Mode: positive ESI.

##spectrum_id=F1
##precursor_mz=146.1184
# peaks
	60.0833 : 6.32
	84.0815 : 14.54 (C5H10N+)
	84.9604 : 15.20
	86.0969 : 5.01 (C5H12N+)
	87.0449 : 100.00 (C4H7O2+)
	88.0487 : 5.21
	144.1026 : 15.93
	146.1186 : 26.98 (C7H16NO2+ precursor)
$$$$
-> Tentatively Acetylcholine, CC(=O)OCC[N+](C)(C)C (C7H16NO2, [M]+). Estimated probability 0.57. RT = 17 s.
Chance of each structure for C7H16NO2 [M]+: Acetylcholine, CC(=O)OCC[N+](C)(C)C: 0.57 | Deoxycarnitine, C[N+](C)(C)CCCC(=O)O: 0.09 | other: 0.34

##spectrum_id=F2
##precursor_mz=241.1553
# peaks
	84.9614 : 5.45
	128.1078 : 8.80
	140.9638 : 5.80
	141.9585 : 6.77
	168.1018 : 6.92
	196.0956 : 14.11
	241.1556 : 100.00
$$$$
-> The ion is C12H21N2O3+. A better scan would help confirm this. RT = 38 s

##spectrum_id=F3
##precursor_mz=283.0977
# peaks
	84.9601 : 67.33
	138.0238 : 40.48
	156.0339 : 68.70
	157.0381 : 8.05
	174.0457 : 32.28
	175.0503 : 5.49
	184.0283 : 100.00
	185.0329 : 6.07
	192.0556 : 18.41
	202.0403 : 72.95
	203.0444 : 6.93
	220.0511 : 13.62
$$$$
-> Reads as calcium adduct ion (CaC11H19N2O4+). Estimated probability 0.78. RT = 73 s

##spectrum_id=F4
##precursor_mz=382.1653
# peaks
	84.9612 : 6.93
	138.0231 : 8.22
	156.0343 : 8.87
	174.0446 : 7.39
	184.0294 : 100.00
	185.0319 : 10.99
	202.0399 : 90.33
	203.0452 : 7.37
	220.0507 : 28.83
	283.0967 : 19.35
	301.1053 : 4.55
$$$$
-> Tentative formulas, best first: C14H28N3O7S+, score 0.10. RT = 73 s

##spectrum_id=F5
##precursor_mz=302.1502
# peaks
	130.0671 : 5.88 (C9H8N+)
	136.0620 : 5.23
	138.0916 : 5.07 (C8H12NO+)
	148.0768 : 23.00 (C9H10NO+)
	176.0717 : 7.39 (C10H10NO2+)
	180.0800 : 9.53 (C13H10N+)
	197.1087 : 12.49 (C13H13N2+)
	199.1232 : 6.33 (C13H15N2+)
	225.0939 : 4.14 (C15H13O2+)
	226.0885 : 4.58 (C14H12NO2+)
	243.1132 : 100.00 (C14H15N2O2+)
	244.1176 : 12.54
$$$$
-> Likely trp-pro, NC(Cc1c[nH]c2ccccc12)C(=O)N1CCCC1C(=O)O or a close isomer (C16H19N3O3, [M+H]+). Likely class: Carboxylic acids and derivatives. A better scan would help confirm this. Estimated probability 0.76. RT = 171 s.
Chance of each structure for C16H19N3O3 [M+H]+: trp-pro, NC(Cc1c[nH]c2ccccc12)C(=O)N1CCCC1C(=O)O: 0.76 | other: 0.24

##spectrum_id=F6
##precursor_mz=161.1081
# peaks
	91.0547 : 5.34 (C7H7+)
	103.0546 : 5.12 (C8H7+)
	115.0546 : 19.52 (C9H7+)
	117.0705 : 25.83 (C9H9+)
	127.0549 : 6.62
	143.0738 : 48.19
	144.0815 : 100.00 (C10H10N+)
	145.0855 : 11.02
	155.0612 : 4.43
$$$$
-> [M+H]+ of C10H12N2, probably Tryptamine, NCCc1c[nH]c2ccccc12. Likely class: Indoles and derivatives. Estimated probability 0.83. RT = 176 s.
Chance of each structure for C10H12N2 [M+H]+: Tryptamine, NCCc1c[nH]c2ccccc12: 0.83 | other: 0.17

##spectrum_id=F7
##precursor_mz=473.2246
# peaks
	116.0708 : 13.01 (C5H10NO2+)
	195.0771 : 69.14 (C9H11N2O3+)
	196.0805 : 7.29
	213.0884 : 5.22 (C9H13N2O4+)
	223.0724 : 100.00 (C10H11N2O4+)
	224.0764 : 11.22
	294.1461 : 13.13 (C14H20N3O4+)
	322.1413 : 5.80 (C15H20N3O5+)
$$$$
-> Tentative composition C20H33N4O9+. Another ion of the same compound would help confirm this. Estimated probability 0.82. RT = 179 s

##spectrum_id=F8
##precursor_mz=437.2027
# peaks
	84.0850 : 5.86
	86.0970 : 8.52 (C5H12N+)
	116.0713 : 17.46 (C5H10NO2+)
	122.0615 : 5.39 (C7H8NO+)
	136.0775 : 9.34 (C8H10NO+)
	166.0490 : 5.18
	195.0770 : 100.00 (C9H11N2O3+)
	196.0828 : 6.07
	223.0719 : 93.95 (C10H11N2O4+)
	224.0744 : 10.22
	230.0435 : 8.86
	237.1290 : 5.80 (C17H17O+)
	294.1425 : 10.43
$$$$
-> Tentative composition C20H29N4O7+. Estimated probability 0.58. RT = 187 s

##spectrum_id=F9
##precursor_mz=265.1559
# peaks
	72.0829 : 9.06
	86.0981 : 10.94 (C5H12N+)
	100.0773 : 8.41 (C5H10NO+)
	103.0552 : 18.04 (C8H7+)
	104.0583 : 10.42
	116.0710 : 13.15 (C5H10NO2+)
	117.0696 : 4.28 (C9H9+)
	120.0816 : 100.00 (C8H10N+ phenylalanine immonium)
	121.0651 : 4.84 (C8H9O+)
	121.0841 : 8.69
	131.0487 : 5.40 (C9H7O+)
	166.0862 : 5.59 (C9H12NO2+)
	184.1137 : 4.18 (C13H14N+)
	185.1156 : 7.28
	202.1237 : 21.14 (C13H16NO+)
$$$$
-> [M+H]+ of C14H20N2O3, probably 2-(5-aminopentanoylamino)-3-phenylpropanoic acid, NCCCCC(=O)NC(Cc1ccccc1)C(=O)O. Likely class: Carboxylic acids and derivatives. Estimated probability 0.71. RT = 192 s.
Chance of each structure for C14H20N2O3 [M+H]+: 2-(5-aminopentanoylamino)-3-phenylpropanoic acid, NCCCCC(=O)NC(Cc1ccccc1)C(=O)O: 0.71 | other: 0.29

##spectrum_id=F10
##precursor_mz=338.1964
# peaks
	70.0659 : 20.78 (C4H8N+)
	84.0822 : 28.47 (C5H10N+)
	91.0548 : 20.59 (C7H7+)
	103.0550 : 14.33 (C8H7+)
	120.0812 : 100.00 (C8H10N+)
	121.0836 : 10.98
	129.1037 : 28.10
	130.0659 : 58.89 (C9H8N+)
	130.0869 : 37.21 (C6H12NO2+)
	139.0872 : 21.48
	141.1037 : 68.02
	143.1192 : 24.08
	144.0812 : 10.03 (C10H10N+)
	147.1140 : 64.06
	167.0826 : 16.98
	169.0982 : 93.51
	170.1014 : 10.27
	172.0764 : 33.62 (C11H10NO+)
	175.0877 : 69.19
	182.0624 : 7.35
	189.1032 : 8.54
	200.0717 : 30.27
	217.0981 : 16.33
	234.1245 : 20.20
	246.1819 : 26.27 (C14H25NNaO+)
	268.1662 : 8.25
	297.1251 : 7.95
	317.2193 : 17.29
$$$$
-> Likely formula C16H29NO5 ([M+Na]+, ion C16H29NNaO5+). Another ion of the same compound would help confirm this. Estimated probability 0.72. RT = 194 s

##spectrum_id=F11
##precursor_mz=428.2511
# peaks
	70.0676 : 5.80
	72.0813 : 10.14 (C4H10N+)
	86.0976 : 6.35 (C5H12N+)
	110.0732 : 4.97
	116.0726 : 26.64 (C5H10NO2+)
	129.1034 : 100.00 (C6H13N2O+)
	130.1044 : 6.11
	157.0982 : 65.09 (C7H13N2O2+)
	158.1006 : 10.14
	169.1008 : 6.03 (C13H13+)
	183.1530 : 7.64
	211.1440 : 4.03 (C11H19N2O2+)
	213.1216 : 8.38 (C5H17N4O5+)
	214.1187 : 51.61 (C9H16N3O3+)
	215.1223 : 10.30
	267.1870 : 6.89 (C18H23N2+)
	268.1825 : 4.78 (C17H22N3+)
	285.1938 : 11.36 (C13H25N4O3+)
$$$$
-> Tentatively CC(C)C(NC(=O)CN)C(=O)NCC(=O)NC(C(=O)N1CCCC1C(=O)O)C(C)C or a related isomer (C19H33N5O6, [M+H]+). Estimated probability 0.61. RT = 197 s.
Chance of each structure for C19H33N5O6 [M+H]+: CC(C)C(NC(=O)CN)C(=O)NCC(=O)NC(C(=O)N1CCCC1C(=O)O)C(C)C: 0.61 | other: 0.39

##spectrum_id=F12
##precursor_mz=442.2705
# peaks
	72.0828 : 5.71
	86.0958 : 4.81 (C5H12N+)
	107.0497 : 11.19 (C7H7O+)
	110.0710 : 5.90 (C5H8N3+)
	129.1029 : 4.83 (C6H13N2O+)
	149.0602 : 5.14 (C9H9O2+)
	205.1336 : 15.66 (C12H17N2O+)
	206.1189 : 100.00 (C12H16NO2+)
	207.1205 : 7.92
	220.1358 : 6.73 (C13H18NO2+)
	276.2089 : 10.95 (C16H26N3O+)
	277.1939 : 10.10
	294.2185 : 4.41 (C16H28N3O2+)
	425.2460 : 4.17 (C25H33N2O4+)
	442.2674 : 17.49 (C25H36N3O4+ precursor)
$$$$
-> Likely formula C25H35N3O4 ([M+H]+, ion C25H36N3O4+). Likely class: Phenols. Estimated probability 0.84. RT = 215 s.
Chance of each structure for C25H35N3O4 [M+H]+: NCCCCN(CCCNC(=O)CCc1ccc(O)cc1)C(=O)CCc1ccc(O)cc1 (in silico): 0.11 | O=C(CCc1ccc(O)cc1)NCCCCNCCCNC(=O)CCc1ccc(O)cc1 (in silico): 0.05 | other: 0.84

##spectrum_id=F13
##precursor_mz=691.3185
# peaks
	120.0822 : 35.62 (C8H10N+)
	132.1039 : 7.86 (C6H14NO2+)
	136.0764 : 8.47 (C8H10NO+)
	162.0555 : 5.01 (C9H8NO2+)
	173.1274 : 12.01
	175.0894 : 25.56
	194.0838 : 8.11 (C10H12NO3+)
	199.1065 : 4.22 (C4H15N4O5+)
	200.1037 : 4.47 (C8H14N3O3+)
	201.1247 : 4.40 (C9H17N2O3+)
	205.0990 : 14.53 (C11H13N2O2+)
	219.1348 : 25.59 (C9H19N2O4+)
	222.0778 : 19.97 (C11H12NO4+)
	223.0807 : 5.95
	230.1124 : 4.76 (C9H16N3O4+)
	249.0883 : 10.53 (C12H13N2O4+)
	264.1066 : 16.72 (C10H18NO7+)
	281.1312 : 5.48
	283.1445 : 30.96 (C17H19N2O2+)
	284.1474 : 7.82
	292.0968 : 13.05
	293.1001 : 5.95
	309.1248 : 100.00 (C18H17N2O3+)
	310.1263 : 12.90
	396.1544 : 9.23
	405.2155 : 5.05
	527.2469 : 7.97 (C26H39O11+)
	528.2560 : 6.99
$$$$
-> Tentative composition C33H47N4O12+. Estimated probability 0.71. RT = 216 s

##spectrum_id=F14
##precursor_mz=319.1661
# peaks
	106.0659 : 6.05 (C7H8N+)
	120.0808 : 5.21 (C8H10N+)
	124.0759 : 4.01 (C7H10NO+)
	134.0613 : 16.46 (C8H8NO+)
	135.0694 : 5.59
	136.0769 : 8.47 (C8H10NO+)
	148.0766 : 100.00 (C9H10NO+)
	149.0811 : 10.98
	166.0874 : 68.21 (C9H12NO2+)
	167.0905 : 4.60
	176.0719 : 20.08 (C10H10NO2+)
	177.0784 : 6.32
	194.0824 : 71.34 (C10H12NO3+)
	195.0847 : 7.67
	231.1516 : 4.71 (C14H19N2O+)
	273.1625 : 5.68 (C16H21N2O2+)
$$$$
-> Likely formula C17H22N2O4 ([M+H]+, ion C17H23N2O4+). Estimated probability 0.88. RT = 253 s

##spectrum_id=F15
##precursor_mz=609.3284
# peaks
	164.0729 : 4.94 (C9H10NO2+)
	180.1030 : 100.00 (C10H14NO2+)
	181.1064 : 13.31
	182.0828 : 7.66 (C9H12NO3+)
	303.1714 : 30.25 (C17H23N2O3+)
	304.1743 : 4.79
	484.2442 : 14.31 (C26H34N3O6+)
	485.2492 : 4.71
$$$$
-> Likely formula C33H44N4O7 ([M+H]+, ion C33H45N4O7+). Likely class: Tetrapyrroles and derivatives. Estimated probability 0.86. RT = 293 s.
Chance of each structure for C33H44N4O7 [M+H]+: CCC1=C(C)C(Cc2[nH]c(Cc3[nH]c(CC4NC(=O)C(C)=C4CCO)c(C)c3CCC(=O)O)c(CCC(=O)O)c2C)NC1=O: 0.30 | CC=C1C(=O)NC(Cc2[nH]c(Cc3[nH]c(=CC4NC(=O)C(C)C4CC)c(=CO)c3CCC(=O)O)c(CCC(=O)O)c2C)C1C: 0.04 | CCC1C(=O)NC(Cc2[nH]c(Cc3[nH]c(C=C4NC(=O)C(C)C4CC)c(C)c3CCC(=O)O)c(CCC(=O)O)c2C)C1=CO: 0.04 | other: 0.62

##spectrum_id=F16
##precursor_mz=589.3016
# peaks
	299.1394 : 36.45
	300.1438 : 4.17
	343.1685 : 4.94
	346.1890 : 6.54
	348.2090 : 15.67 (C22H26N3O+)
	349.2145 : 5.38
	392.1966 : 6.71 (C23H26N3O3+)
	405.2038 : 5.42 (C21H29N2O6+)
	406.2143 : 11.76 (C24H28N3O3+)
	407.2216 : 5.61
	421.2407 : 9.26
	422.2439 : 6.35 (C25H32N3O3+)
	464.2179 : 49.10 (C26H30N3O5+)
	465.2236 : 38.65 (C30H29N2O3+)
	466.2331 : 100.00 (C26H32N3O5+)
	467.2382 : 27.00
	589.3018 : 14.12 (C33H41N4O6+ precursor)
$$$$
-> Likely formula C33H40N4O6 ([M+H]+, ion C33H41N4O6+). Likely class: Tetrapyrroles and derivatives. Estimated probability 0.86. RT = 298 s.
Chance of each structure for C33H40N4O6 [M+H]+: CC=C1C(=CC2=NC(=Cc3[nH]c(CC4NC(=O)C(CC)=C4C)c(C)c3CCC(=O)O)C(CCC(=O)O)=C2C)NC(=O)C1C (in silico): 0.13 | other: 0.87

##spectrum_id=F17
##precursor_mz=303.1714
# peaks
	120.0823 : 4.76 (C8H10N+)
	124.0757 : 5.27 (C7H10NO+)
	148.0754 : 5.69 (C9H10NO+)
	166.0868 : 7.68 (C9H12NO2+)
	180.1023 : 5.58 (C10H14NO2+)
	199.1361 : 4.52
	214.1128 : 10.53
	215.1188 : 22.52 (C13H15N2O+)
	215.1534 : 8.28
	216.1235 : 4.81
	226.1214 : 9.48
	227.1197 : 6.87 (C14H15N2O+)
	228.1259 : 19.53
	229.1343 : 12.51 (C14H17N2O+)
	230.1433 : 14.38
	231.1498 : 5.20 (C14H19N2O+)
	240.1405 : 4.10 (C16H18NO+)
	243.1495 : 100.00 (C15H19N2O+)
	244.1525 : 10.52
	267.1479 : 4.46
	273.1231 : 5.09 (C15H17N2O3+)
	274.1268 : 4.30
	303.1713 : 17.47 (C17H23N2O3+ precursor)
$$$$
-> Tentatively CCC1=C(C)C(=O)NC1=Cc1[nH]c(C)c(CCC(=O)O)c1C or a related isomer (C17H22N2O3, [M+H]+). Likely class: Tetrapyrroles and derivatives. Estimated probability 0.51. RT = 308 s.
Chance of each structure for C17H22N2O3 [M+H]+: CCC1=C(C)C(=O)NC1=Cc1[nH]c(C)c(CCC(=O)O)c1C: 0.20 | CCC1=C(CC)C(=Cc2[nH]cc(CCC(=O)O)c2C)NC1=O: 0.04 | CCC1=C(C)C(=O)NC1=Cc1cc(C)c(CCCC(=O)O)[nH]1: 0.03 | other: 0.73

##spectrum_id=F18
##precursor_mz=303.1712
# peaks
	105.0717 : 4.37 (C8H9+)
	120.0808 : 7.59 (C8H10N+)
	124.0774 : 5.52 (C7H10NO+)
	132.0786 : 4.70
	134.0990 : 5.96
	148.0743 : 13.99
	155.0827 : 6.23 (C7H11N2O2+)
	162.0929 : 4.26 (C10H12NO+)
	166.0860 : 17.10 (C9H12NO2+)
	174.0940 : 6.29 (C11H12NO+)
	180.1003 : 6.77
	200.1019 : 7.59
	202.1244 : 4.97 (C13H16NO+)
	213.1026 : 7.92 (C13H13N2O+)
	214.1096 : 5.25
	215.1194 : 29.44 (C13H15N2O+)
	215.1563 : 8.64 (C14H19N2+)
	226.1204 : 8.31
	228.1270 : 17.21
	229.1373 : 19.73
	230.1429 : 18.91
	231.1474 : 8.47
	243.1506 : 100.00 (C15H19N2O+)
	244.1557 : 13.55
	246.1330 : 5.08
	247.1393 : 5.41
	288.1456 : 5.85
	303.1716 : 20.43 (C17H23N2O3+ precursor)
$$$$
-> Tentatively CCC1=C(C)C(=O)NC1=Cc1[nH]c(C)c(CCC(=O)O)c1C or a related isomer (C17H22N2O3, [M+H]+). Likely class: Tetrapyrroles and derivatives. Estimated probability 0.51. RT = 311 s.
Chance of each structure for C17H22N2O3 [M+H]+: CCC1=C(C)C(=O)NC1=Cc1[nH]c(C)c(CCC(=O)O)c1C: 0.20 | CCC1=C(CC)C(=Cc2[nH]cc(CCC(=O)O)c2C)NC1=O: 0.04 | CCC1=C(C)C(=O)NC1=Cc1cc(C)c(CCCC(=O)O)[nH]1: 0.03 | other: 0.73

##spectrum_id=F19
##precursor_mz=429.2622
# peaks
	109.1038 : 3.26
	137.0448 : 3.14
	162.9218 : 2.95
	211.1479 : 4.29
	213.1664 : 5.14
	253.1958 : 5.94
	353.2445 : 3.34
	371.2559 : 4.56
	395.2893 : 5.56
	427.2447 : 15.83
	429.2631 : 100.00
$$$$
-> Tentative composition C24H38NaO5+. RT = 315 s

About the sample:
Source: Acinonyx jubatus
Mass spectrometer: maXis
Study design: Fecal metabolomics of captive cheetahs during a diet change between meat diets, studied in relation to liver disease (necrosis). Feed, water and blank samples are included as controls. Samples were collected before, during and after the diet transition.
Sample: material: feces; health: healthy; method: C18 positive ESI maXis; time: Pre-transition; treatment: diet change to new meat diet
Data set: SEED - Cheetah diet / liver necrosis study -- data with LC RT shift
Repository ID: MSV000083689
